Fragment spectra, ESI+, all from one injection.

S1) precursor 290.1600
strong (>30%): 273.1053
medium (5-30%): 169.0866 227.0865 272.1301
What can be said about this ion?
Composition C13H24NO6+; not identified further. A better scan would help confirm this. Some main peaks are unassigned, so the spectrum may be mixed. It comes off at 62 s.

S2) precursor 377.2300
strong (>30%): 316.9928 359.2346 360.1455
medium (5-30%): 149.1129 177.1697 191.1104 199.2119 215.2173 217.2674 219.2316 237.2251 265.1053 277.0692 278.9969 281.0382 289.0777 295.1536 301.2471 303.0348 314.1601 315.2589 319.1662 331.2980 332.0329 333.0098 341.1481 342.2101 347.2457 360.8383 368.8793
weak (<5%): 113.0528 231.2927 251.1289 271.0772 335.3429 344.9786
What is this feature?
Tentative composition C20H34NaO5+. A better scan would help confirm this. Some main peaks are unassigned, so the spectrum may be mixed. It comes off at 67 s.

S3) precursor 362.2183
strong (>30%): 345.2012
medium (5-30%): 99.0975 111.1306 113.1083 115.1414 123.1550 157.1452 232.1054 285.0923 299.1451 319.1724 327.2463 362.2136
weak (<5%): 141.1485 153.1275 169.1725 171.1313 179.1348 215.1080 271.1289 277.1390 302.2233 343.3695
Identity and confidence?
Low-mass fragments fit 157.1452 C7H17N4+, 113.1083 C6H13N2+. It comes off at 75 s.

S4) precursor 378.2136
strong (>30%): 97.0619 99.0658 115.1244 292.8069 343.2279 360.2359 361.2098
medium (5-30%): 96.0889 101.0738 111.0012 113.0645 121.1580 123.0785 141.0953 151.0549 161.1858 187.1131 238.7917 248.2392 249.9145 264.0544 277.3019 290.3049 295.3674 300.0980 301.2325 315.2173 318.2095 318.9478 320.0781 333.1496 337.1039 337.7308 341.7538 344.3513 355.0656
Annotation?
Tentative composition C17H32NO8+. A better scan would help confirm this. Some main peaks are unassigned, so the spectrum may be mixed. It comes off at 80 s.

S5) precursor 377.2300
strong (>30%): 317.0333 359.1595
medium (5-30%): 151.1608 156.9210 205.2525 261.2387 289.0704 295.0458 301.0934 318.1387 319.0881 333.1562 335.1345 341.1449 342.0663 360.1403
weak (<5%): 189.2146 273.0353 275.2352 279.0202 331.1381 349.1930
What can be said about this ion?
Tentative composition C20H34NaO5+. A better scan would help confirm this. Some main peaks are unassigned, so the spectrum may be mixed. It comes off at 98 s.

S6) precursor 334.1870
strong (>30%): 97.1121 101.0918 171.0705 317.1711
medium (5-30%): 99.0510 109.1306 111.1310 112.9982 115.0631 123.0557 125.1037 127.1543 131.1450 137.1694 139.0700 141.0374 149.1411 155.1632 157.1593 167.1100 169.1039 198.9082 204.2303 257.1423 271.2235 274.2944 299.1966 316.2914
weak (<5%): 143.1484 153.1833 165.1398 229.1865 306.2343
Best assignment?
Low-mass fragments fit 157.1593 C10H21O+, 123.0557 C6H7N2O+. It comes off at 102 s.

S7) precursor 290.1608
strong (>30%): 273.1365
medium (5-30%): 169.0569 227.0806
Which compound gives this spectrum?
Tentative composition C13H24NO6+. A better scan would help confirm this. It comes off at 112 s.

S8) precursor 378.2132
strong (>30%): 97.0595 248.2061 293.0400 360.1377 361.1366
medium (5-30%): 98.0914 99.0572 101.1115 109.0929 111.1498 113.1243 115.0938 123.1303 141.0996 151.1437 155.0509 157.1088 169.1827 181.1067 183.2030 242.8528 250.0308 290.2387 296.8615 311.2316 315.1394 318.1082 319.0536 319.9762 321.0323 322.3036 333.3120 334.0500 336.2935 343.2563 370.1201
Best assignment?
Tentative composition C17H32NO8+. A better scan would help confirm this. Some main peaks are unassigned, so the spectrum may be mixed. It comes off at 122 s.

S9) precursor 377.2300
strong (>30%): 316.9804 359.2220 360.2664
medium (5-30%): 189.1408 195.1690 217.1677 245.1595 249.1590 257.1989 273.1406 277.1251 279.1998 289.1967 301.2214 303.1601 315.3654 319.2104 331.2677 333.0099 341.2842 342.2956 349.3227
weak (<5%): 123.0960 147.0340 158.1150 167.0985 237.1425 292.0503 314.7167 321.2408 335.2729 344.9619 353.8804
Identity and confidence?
Tentative composition C20H34NaO5+. It comes off at 125 s.

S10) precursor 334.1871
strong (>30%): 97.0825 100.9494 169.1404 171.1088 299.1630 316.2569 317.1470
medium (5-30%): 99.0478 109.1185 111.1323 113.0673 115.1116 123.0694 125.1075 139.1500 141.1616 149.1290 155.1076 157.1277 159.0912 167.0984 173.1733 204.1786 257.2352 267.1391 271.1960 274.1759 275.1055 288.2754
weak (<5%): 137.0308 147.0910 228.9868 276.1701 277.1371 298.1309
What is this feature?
Composition C15H28NO7+; not identified further. A better scan would help confirm this. Some main peaks are unassigned, so the spectrum may be mixed. It comes off at 127 s.

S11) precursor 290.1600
strong (>30%): 169.0866 [C9H13O3+ loss of C4H11NO3] 227.1284 [C12H19O4+ loss of CH5NO2] 290.1579 [C13H24NO6+ (precursor)]
medium (5-30%): 101.0598 [C5H9O2+ loss of C8H15NO4] 127.0159 127.0758 [C7H11O2+ loss of C6H13NO4] 134.0909 139.1124 [C9H15O+ loss of C4H9NO5] 158.0563 167.1072 [C10H15O2+ loss of C3H9NO4] 169.9863 185.1178 [C10H17O3+ loss of C3H7NO3] 192.0665 [C10H10NO3+ loss of C3H14O3] 193.0726 193.9993 216.1325 237.1135 [C13H17O4+ loss of 2 H2O + NH3] 243.1436 244.1496 258.1144 273.1319
weak (<5%): 144.0657 193.1030 201.1135 [C10H17O4+ loss of C3H7NO2] 203.9950 255.1232 [C13H19O5+ loss of H2O + NH3]
What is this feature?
Likely formula C13H20O6 ([M+NH4]+, ion C13H24NO6+). Estimated probability 0.78. It comes off at 136 s.

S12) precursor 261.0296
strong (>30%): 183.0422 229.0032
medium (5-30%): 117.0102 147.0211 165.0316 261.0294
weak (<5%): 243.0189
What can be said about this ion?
Reads as metal adduct ion. Estimated probability 0.72. It comes off at 139 s.

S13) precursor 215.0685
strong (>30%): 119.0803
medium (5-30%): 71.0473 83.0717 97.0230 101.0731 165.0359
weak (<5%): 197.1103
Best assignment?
Tentative composition C11H12NaO3+. A better scan would help confirm this. Some main peaks are unassigned, so the spectrum may be mixed. It comes off at 141 s.

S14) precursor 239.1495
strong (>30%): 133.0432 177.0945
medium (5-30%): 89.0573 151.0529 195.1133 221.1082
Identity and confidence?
Composition C10H23O6+; not identified further. A better scan would help confirm this. Some main peaks are unassigned, so the spectrum may be mixed. It comes off at 144 s.

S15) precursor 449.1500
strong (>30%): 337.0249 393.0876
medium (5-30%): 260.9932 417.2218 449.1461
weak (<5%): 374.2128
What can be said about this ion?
Mass differences fit C4H8 to 393.0876. Candidate ion formulas, none certain: C20H25N4O6S+ (71% of fragment height). It comes off at 146 s.

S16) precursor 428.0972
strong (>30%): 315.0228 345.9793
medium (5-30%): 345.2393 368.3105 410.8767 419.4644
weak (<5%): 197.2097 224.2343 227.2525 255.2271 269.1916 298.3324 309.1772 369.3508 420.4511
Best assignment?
Tentative composition C21H23BrN3O2+. A better scan would help confirm this. It comes off at 150 s.

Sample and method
Sample origin: Homo sapiens
Instrument: LTQ Velos ETD
Sample metadata: method: LC-MS/MS lipidomics, positive mode; clinical group: reference population, no known metabolic disease; material: cerebrospinal fluid
Title: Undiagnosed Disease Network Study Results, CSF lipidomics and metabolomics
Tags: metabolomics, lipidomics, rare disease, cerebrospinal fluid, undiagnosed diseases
